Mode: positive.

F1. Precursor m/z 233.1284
52.9948	5
57.8900	4
105.8819	5
124.1202	5
159.0692	29
174.0916	100	C11H12NO+ loss of C2H5NO
175.0974	5
186.7832	4
219.9094	5
What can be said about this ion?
[M+H]+ of C13H16N2O2; a weak lead is 2-[2-(1H-indol-3-yl)ethylamino]propanoic acid, CC(NCCc1c[nH]c2ccccc12)C(=O)O or something close to it. This structure is predicted, not taken from a compound database. Likely class: Indoles and derivatives. Estimated probability 0.69. Retention 13.2 min.
Ranked candidates for C13H16N2O2 [M+H]+: 2-[2-(1H-indol-3-yl)ethylamino]propanoic acid, CC(NCCc1c[nH]c2ccccc12)C(=O)O (in silico) (0.69) | none of these (0.31)

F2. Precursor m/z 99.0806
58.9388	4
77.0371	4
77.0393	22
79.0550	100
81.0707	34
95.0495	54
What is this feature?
C6H11O+; most likely C6H10O as [M+H]+. No structure assigned. Retention 13.2 min.

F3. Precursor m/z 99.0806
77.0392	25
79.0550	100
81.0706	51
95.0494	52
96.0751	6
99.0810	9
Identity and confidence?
C6H11O+; most likely C6H10O as [M+H]+. No structure assigned. Retention 13.3 min.

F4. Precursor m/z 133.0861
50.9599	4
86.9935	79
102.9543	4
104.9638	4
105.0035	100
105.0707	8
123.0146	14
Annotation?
Best ion formula, uncertain: C6H13O3+. Some main peaks are unassigned, so the spectrum may be mixed. Retention 13.3 min.

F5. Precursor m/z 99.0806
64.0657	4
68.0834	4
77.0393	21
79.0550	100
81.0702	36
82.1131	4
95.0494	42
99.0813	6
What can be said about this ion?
C6H11O+; most likely C6H10O as [M+H]+. No structure assigned. Retention 13.3 min.

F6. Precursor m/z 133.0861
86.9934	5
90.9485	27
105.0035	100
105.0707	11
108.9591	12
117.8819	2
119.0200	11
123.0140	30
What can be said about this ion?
Best ion formula, uncertain: C6H13O3+. Some main peaks are unassigned, so the spectrum may be mixed. Retention 13.4 min.

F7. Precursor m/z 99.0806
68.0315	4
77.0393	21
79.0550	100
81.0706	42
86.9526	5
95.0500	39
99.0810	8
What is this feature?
C6H11O+; most likely C6H10O as [M+H]+. No structure assigned. Retention 13.4 min.

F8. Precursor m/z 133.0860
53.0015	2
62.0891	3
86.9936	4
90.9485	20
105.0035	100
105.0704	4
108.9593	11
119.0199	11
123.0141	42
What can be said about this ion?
Best ion formula, uncertain: C6H13O3+. Some main peaks are unassigned, so the spectrum may be mixed. Retention 13.4 min.

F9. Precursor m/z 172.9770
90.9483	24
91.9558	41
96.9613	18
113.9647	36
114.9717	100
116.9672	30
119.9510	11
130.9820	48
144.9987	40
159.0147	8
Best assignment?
Reads as inorganic or metal-containing ion. Estimated probability 0.80. Retention 13.4 min.

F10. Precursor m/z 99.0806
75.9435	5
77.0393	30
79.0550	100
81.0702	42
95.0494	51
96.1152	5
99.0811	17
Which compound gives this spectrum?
C6H11O+; most likely C6H10O as [M+H]+. No structure assigned. Retention 13.5 min.

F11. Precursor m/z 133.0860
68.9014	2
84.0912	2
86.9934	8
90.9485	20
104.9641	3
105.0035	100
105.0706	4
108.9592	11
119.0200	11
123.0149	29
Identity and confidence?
Best ion formula, uncertain: C6H13O3+. Some main peaks are unassigned, so the spectrum may be mixed. Retention 13.5 min.

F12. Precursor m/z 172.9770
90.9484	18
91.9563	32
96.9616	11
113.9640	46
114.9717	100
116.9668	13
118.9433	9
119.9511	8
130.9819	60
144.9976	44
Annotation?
Reads as inorganic or metal-containing ion. Estimated probability 0.80. Retention 13.5 min.

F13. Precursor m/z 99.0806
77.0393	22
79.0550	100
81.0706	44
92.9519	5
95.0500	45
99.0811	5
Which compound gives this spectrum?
C6H11O+; most likely C6H10O as [M+H]+. No structure assigned. Retention 13.5 min.

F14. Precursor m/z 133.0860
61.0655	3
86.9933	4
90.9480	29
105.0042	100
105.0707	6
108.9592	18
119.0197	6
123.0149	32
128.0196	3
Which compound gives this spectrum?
Best ion formula, uncertain: C6H13O3+. Some main peaks are unassigned, so the spectrum may be mixed. Retention 13.5 min.

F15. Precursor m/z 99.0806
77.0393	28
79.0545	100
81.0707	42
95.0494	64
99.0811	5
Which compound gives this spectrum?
C6H11O+; most likely C6H10O as [M+H]+. No structure assigned. Retention 13.6 min.

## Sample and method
Acquired on: Thermo Fusion
Sample: run type: standard; material: metabolite standards
Title: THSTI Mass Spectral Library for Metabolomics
